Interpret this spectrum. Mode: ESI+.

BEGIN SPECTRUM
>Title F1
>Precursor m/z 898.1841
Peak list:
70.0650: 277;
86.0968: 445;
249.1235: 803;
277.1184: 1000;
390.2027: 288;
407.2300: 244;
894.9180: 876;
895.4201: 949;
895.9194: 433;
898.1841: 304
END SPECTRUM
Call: Fragments with one fitting formula: 86.0968 C5H12N+, 70.0650 C4H8N+. Possible markers: 86.0968 (leucine or isoleucine immonium), 70.0650 (proline immonium). tR 8.7 min.

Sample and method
Sample origin: Orbicella faveolata
MS platform: impact II
Preparation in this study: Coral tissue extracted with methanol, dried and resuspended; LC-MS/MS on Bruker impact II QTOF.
Setting: ECA
Health: healthy (SCTLD absent)
Time: Winter
Treatment: amoxicillin and epoxy
Material: coral tissue extract
Data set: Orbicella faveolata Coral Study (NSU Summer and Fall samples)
